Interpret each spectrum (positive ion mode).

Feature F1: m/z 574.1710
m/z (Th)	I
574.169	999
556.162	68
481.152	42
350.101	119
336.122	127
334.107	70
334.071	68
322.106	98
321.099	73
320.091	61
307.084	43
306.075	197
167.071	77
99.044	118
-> Mass differences fit H2O to 556.162. Tentative formulas, best first: C31H28NO10+ 0.87. Top candidate: [M+H]+ of C31H27NO10. If C31H28NO10+: main product ions: 556.162 C31H26NO9+, 350.101 C20H16NO5+, 336.122 C20H18NO4+, 334.107 C20H16NO4+, 334.071 C19H12NO5+, 320.091 C19H14NO4+, 306.075 C18H12NO4+, 167.071 C9H11O3+, 99.044 C5H7O2+. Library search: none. Energy setting: 27.5.

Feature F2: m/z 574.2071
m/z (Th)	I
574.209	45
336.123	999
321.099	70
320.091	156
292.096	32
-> Tentative formulas, best first: C32H32NO9+ 0.62. Top candidate: [M+H]+ of C32H31NO9. If C32H32NO9+: fragments: 336.123 C20H18NO4+, 320.091 C19H14NO4+. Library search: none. Energy setting: 27.5.

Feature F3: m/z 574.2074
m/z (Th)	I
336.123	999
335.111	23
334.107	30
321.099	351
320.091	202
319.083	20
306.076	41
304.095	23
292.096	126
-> Tentative formulas, best first: C32H32NO9+ 0.60. Top candidate: [M+H]+ of C32H31NO9. If C32H32NO9+: fragment formulas: 336.123 C20H18NO4+, 320.091 C19H14NO4+, 306.076 C18H12NO4+, 292.096 C18H14NO3+. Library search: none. Energy setting: 27.5.

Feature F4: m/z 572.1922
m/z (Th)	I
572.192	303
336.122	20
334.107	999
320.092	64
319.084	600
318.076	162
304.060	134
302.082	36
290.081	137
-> Tentative formulas, best first: C32H30NO9+ 0.52. If C32H30NO9+: fragment formulas: 334.107 C20H16NO4+, 320.092 C19H14NO4+, 318.076 C19H12NO4+, 304.060 C18H10NO4+, 290.081 C18H12NO3+. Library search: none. Energy setting: 27.5.

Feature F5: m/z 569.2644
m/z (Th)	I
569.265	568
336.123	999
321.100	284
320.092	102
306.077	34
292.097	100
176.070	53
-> Tentative composition C34H37N2O6+. Estimated probability 0.80. Energy setting: 27.5.
Annotated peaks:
- m/z 176.070 C10H10NO2+
- m/z 292.097 C18H14NO3+
- m/z 320.092 C19H14NO4+
- m/z 321.100 C19H15NO4+•
- m/z 336.123 C20H18NO4+
- m/z 569.265 C34H37N2O6+ (precursor)

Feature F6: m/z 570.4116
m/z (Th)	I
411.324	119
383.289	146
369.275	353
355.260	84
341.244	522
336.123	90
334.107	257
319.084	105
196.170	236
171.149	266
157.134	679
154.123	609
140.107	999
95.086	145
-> By mass alone: 157.134 C8H17N2O+, 154.123 C9H16NO+, 140.107 C8H14NO+, 95.086 C7H11+. No confident formula. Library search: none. Energy setting: 27.5.

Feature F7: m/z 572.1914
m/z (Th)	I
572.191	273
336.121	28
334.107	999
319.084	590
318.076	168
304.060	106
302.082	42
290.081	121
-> Tentative formulas, best first: C32H30NO9+ 0.60. Top candidate: [M+H]+ of C32H29NO9. If C32H30NO9+: peaks explained: 334.107 C20H16NO4+, 318.076 C19H12NO4+, 304.060 C18H10NO4+, 302.082 C19H12NO3+, 290.081 C18H12NO3+. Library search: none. Energy setting: 27.5.

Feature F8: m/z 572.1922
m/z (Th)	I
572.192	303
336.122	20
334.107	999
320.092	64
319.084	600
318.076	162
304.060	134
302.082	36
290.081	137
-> Tentative formulas, best first: C32H30NO9+ 0.52. If C32H30NO9+: fragment formulas: 334.107 C20H16NO4+, 320.092 C19H14NO4+, 318.076 C19H12NO4+, 304.060 C18H10NO4+, 290.081 C18H12NO3+. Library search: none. Energy setting: 27.5.

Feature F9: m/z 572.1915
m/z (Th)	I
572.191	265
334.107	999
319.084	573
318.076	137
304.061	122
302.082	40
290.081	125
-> Tentative formulas, best first: C32H30NO9+ 0.60. If C32H30NO9+: assigned ions: 334.107 C20H16NO4+, 318.076 C19H12NO4+, 304.061 C18H10NO4+, 302.082 C19H12NO3+, 290.081 C18H12NO3+. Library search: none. Energy setting: 27.5.

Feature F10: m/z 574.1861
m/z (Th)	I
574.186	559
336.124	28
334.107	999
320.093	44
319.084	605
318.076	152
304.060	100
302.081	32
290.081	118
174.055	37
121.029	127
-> Tentative formulas, best first: C35H28NO7+ 0.61. If C35H28NO7+: fragment formulas: 334.107 C20H16NO4+, 320.093 C19H14NO4+, 318.076 C19H12NO4+, 304.060 C18H10NO4+, 290.081 C18H12NO3+, 121.029 C7H5O2+. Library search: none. Energy setting: 27.5.

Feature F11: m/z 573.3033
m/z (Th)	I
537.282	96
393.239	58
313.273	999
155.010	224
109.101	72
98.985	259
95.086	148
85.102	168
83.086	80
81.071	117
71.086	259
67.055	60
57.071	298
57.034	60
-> Likely the lipid LPI 16:0 (C25H49O12P, [M+H]+). Estimated probability 0.79. Energy setting: 27.5.
Annotated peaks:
- m/z 57.034 C3H5O+
- m/z 57.071 C4H9+
- m/z 67.055 C5H7+
- m/z 71.086 C5H11+
- m/z 81.071 C6H9+
- m/z 83.086 C6H11+
- m/z 85.102 C6H13+
- m/z 95.086 C7H11+
- m/z 98.985 H4O4P+
- m/z 109.101 C8H13+
- m/z 155.010 C3H8O5P+
- m/z 313.273 C19H37O3+
- m/z 537.282 C25H46O10P+ (2 H2O lost)

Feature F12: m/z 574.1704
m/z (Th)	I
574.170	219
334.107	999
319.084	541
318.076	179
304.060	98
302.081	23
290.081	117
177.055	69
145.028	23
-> Tentative formulas, best first: C31H28NO10+ 0.72. If C31H28NO10+: assigned ions: 334.107 C20H16NO4+, 318.076 C19H12NO4+, 304.060 C18H10NO4+, 290.081 C18H12NO3+, 177.055 C10H9O3+. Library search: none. Energy setting: 27.5.

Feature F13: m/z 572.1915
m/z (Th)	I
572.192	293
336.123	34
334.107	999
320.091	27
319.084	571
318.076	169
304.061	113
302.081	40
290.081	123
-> Tentative formulas, best first: C32H30NO9+ 0.62. If C32H30NO9+: main product ions: 334.107 C20H16NO4+, 318.076 C19H12NO4+, 304.061 C18H10NO4+, 302.081 C19H12NO3+, 290.081 C18H12NO3+. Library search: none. Energy setting: 27.5.

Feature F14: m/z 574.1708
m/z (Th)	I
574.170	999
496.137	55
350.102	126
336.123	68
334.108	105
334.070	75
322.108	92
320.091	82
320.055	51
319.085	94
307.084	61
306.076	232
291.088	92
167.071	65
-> Tentative formulas, best first: C31H28NO10+ 0.88. Top candidate: [M+H]+ of C31H27NO10. If C31H28NO10+: assigned ions: 350.102 C20H16NO5+, 336.123 C20H18NO4+, 334.108 C20H16NO4+, 334.070 C19H12NO5+, 322.108 C19H16NO4+, 320.091 C19H14NO4+, 320.055 C18H10NO5+, 306.076 C18H12NO4+, 167.071 C9H11O3+. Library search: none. Energy setting: 27.5.

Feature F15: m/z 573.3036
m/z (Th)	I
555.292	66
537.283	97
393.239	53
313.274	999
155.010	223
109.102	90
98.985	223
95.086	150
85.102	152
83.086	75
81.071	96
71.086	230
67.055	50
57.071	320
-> Likely the lipid LPI 16:0 (C25H49O12P, [M+H]+). Estimated probability 0.79. Energy setting: 27.5.
Annotated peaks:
- m/z 57.071 C4H9+
- m/z 67.055 C5H7+
- m/z 71.086 C5H11+
- m/z 81.071 C6H9+
- m/z 83.086 C6H11+
- m/z 85.102 C6H13+
- m/z 95.086 C7H11+
- m/z 98.985 H4O4P+
- m/z 109.102 C8H13+
- m/z 155.010 C3H8O5P+
- m/z 313.274 C19H37O3+
- m/z 393.239 C19H38O6P+ (C6H12O6 lost)
- m/z 537.283 C25H46O10P+ (2 H2O lost)
- m/z 555.292 C25H48O11P+ (H2O lost)

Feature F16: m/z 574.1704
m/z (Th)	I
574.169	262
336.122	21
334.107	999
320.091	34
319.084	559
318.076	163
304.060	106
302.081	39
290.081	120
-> Tentative formulas, best first: C31H28NO10+ 0.71. If C31H28NO10+: fragment formulas: 334.107 C20H16NO4+, 318.076 C19H12NO4+, 304.060 C18H10NO4+, 290.081 C18H12NO3+. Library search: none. Energy setting: 27.5.

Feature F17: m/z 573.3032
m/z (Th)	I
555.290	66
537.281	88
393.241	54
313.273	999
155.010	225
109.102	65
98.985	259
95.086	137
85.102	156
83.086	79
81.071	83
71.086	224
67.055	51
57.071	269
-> Likely the lipid LPI 16:0 (C25H49O12P, [M+H]+). Estimated probability 0.79. Energy setting: 27.5.
Annotated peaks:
- m/z 57.071 C4H9+
- m/z 67.055 C5H7+
- m/z 71.086 C5H11+
- m/z 81.071 C6H9+
- m/z 83.086 C6H11+
- m/z 85.102 C6H13+
- m/z 95.086 C7H11+
- m/z 98.985 H4O4P+
- m/z 109.102 C8H13+
- m/z 155.010 C3H8O5P+
- m/z 313.273 C19H37O3+
- m/z 393.241 C19H38O6P+ (C6H12O6 lost)
- m/z 537.281 C25H46O10P+ (2 H2O lost)

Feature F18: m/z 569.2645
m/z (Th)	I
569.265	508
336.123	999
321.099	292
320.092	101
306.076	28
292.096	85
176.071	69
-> Tentative composition C34H37N2O6+. Estimated probability 0.80. Energy setting: 27.5.
Annotated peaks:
- m/z 176.071 C10H10NO2+
- m/z 292.096 C18H14NO3+
- m/z 320.092 C19H14NO4+
- m/z 321.099 C19H15NO4+•
- m/z 336.123 C20H18NO4+
- m/z 569.265 C34H37N2O6+ (precursor)

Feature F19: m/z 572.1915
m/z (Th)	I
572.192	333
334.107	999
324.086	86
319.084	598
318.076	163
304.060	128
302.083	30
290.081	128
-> Tentative formulas, best first: C32H30NO9+ 0.54. Top candidate: [M+H]+ of C32H29NO9. If C32H30NO9+: assigned ions: 334.107 C20H16NO4+, 324.086 C18H14NO5+, 318.076 C19H12NO4+, 304.060 C18H10NO4+, 290.081 C18H12NO3+. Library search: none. Energy setting: 27.5.

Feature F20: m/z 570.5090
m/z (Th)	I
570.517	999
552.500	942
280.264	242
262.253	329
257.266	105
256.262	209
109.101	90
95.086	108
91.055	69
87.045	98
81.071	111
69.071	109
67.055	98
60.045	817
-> Mass differences fit H2O to 552.500. By mass alone: 109.101 C8H13+, 95.086 C7H11+, 91.055 C7H7+, 87.045 C4H7O2+. No confident formula. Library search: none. Energy setting: 27.5.

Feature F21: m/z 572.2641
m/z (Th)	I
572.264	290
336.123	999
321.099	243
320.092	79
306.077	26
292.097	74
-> Tentative formulas, best first: C34H38NO7+ 0.70. Top candidate: [M+H]+ of C34H37NO7. If C34H38NO7+: peaks explained: 336.123 C20H18NO4+, 320.092 C19H14NO4+, 292.097 C18H14NO3+. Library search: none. Energy setting: 27.5.

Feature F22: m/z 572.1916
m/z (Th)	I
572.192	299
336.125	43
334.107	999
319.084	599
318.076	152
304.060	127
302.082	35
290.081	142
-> Tentative formulas, best first: C32H30NO9+ 0.63. If C32H30NO9+: assigned ions: 334.107 C20H16NO4+, 318.076 C19H12NO4+, 304.060 C18H10NO4+, 290.081 C18H12NO3+. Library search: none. Energy setting: 27.5.

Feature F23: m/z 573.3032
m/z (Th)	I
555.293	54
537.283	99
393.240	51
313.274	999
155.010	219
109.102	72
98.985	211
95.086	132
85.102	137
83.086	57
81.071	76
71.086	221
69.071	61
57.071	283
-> Likely the lipid LPI 16:0 (C25H49O12P, [M+H]+). Estimated probability 0.79. Energy setting: 27.5.
Annotated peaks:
- m/z 57.071 C4H9+
- m/z 69.071 C5H9+
- m/z 71.086 C5H11+
- m/z 81.071 C6H9+
- m/z 83.086 C6H11+
- m/z 85.102 C6H13+
- m/z 95.086 C7H11+
- m/z 98.985 H4O4P+
- m/z 109.102 C8H13+
- m/z 155.010 C3H8O5P+
- m/z 313.274 C19H37O3+
- m/z 393.240 C19H38O6P+ (C6H12O6 lost)
- m/z 537.283 C25H46O10P+ (2 H2O lost)
- m/z 555.293 C25H48O11P+ (H2O lost)

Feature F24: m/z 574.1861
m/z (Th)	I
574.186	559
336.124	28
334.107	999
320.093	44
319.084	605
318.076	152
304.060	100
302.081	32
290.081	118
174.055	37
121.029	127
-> Tentative formulas, best first: C35H28NO7+ 0.61. If C35H28NO7+: main product ions: 334.107 C20H16NO4+, 320.093 C19H14NO4+, 318.076 C19H12NO4+, 304.060 C18H10NO4+, 290.081 C18H12NO3+, 121.029 C7H5O2+. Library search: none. Energy setting: 27.5.

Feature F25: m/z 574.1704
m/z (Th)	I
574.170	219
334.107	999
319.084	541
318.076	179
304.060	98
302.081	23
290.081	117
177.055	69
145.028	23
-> Tentative formulas, best first: C31H28NO10+ 0.72. If C31H28NO10+: fragment formulas: 334.107 C20H16NO4+, 318.076 C19H12NO4+, 304.060 C18H10NO4+, 290.081 C18H12NO3+, 177.055 C10H9O3+. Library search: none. Energy setting: 27.5.

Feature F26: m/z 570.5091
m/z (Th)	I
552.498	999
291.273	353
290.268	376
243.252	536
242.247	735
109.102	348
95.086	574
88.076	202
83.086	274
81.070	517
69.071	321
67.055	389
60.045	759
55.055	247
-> Mass differences fit H2O to 552.498. By mass alone: 109.102 C8H13+, 95.086 C7H11+, 88.076 C4H10NO+, 83.086 C6H11+, 81.070 C6H9+, 69.071 C5H9+. No confident formula. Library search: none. Energy setting: 27.5.

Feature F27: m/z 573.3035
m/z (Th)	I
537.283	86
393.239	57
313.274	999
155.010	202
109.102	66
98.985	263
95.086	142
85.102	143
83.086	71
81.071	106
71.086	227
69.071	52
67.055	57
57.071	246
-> Likely the lipid LPI 16:0 (C25H49O12P, [M+H]+). Estimated probability 0.79. Energy setting: 27.5.
Annotated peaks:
- m/z 57.071 C4H9+
- m/z 67.055 C5H7+
- m/z 69.071 C5H9+
- m/z 71.086 C5H11+
- m/z 81.071 C6H9+
- m/z 83.086 C6H11+
- m/z 85.102 C6H13+
- m/z 95.086 C7H11+
- m/z 98.985 H4O4P+
- m/z 109.102 C8H13+
- m/z 155.010 C3H8O5P+
- m/z 313.274 C19H37O3+
- m/z 537.283 C25H46O10P+ (2 H2O lost)

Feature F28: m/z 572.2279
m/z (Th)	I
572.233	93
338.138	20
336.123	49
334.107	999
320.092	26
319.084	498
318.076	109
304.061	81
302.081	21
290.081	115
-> Tentative formulas, best first: C33H34NO8+ 0.68. Top candidate: [M+H]+ of C33H33NO8. If C33H34NO8+: fragment formulas: 336.123 C20H18NO4+, 334.107 C20H16NO4+, 318.076 C19H12NO4+, 304.061 C18H10NO4+, 290.081 C18H12NO3+. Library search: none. Energy setting: 27.5.

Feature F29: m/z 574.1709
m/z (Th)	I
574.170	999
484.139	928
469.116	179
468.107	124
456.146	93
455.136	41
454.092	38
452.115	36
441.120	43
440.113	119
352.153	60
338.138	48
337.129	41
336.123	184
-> Tentative formulas, best first: C31H28NO10+ 0.70. If C31H28NO10+: main product ions: 484.139 C28H22NO7+, 468.107 C27H18NO7+, 456.146 C27H22NO6+, 454.092 C26H16NO7+, 441.120 C23H21O9+, 440.113 C26H18NO6+, 338.138 C20H20NO4+, 336.123 C20H18NO4+. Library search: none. Energy setting: 27.5.

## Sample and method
Species named by the depositors: Coptis chinensis
Acquired on: Q Exactive
Dataset: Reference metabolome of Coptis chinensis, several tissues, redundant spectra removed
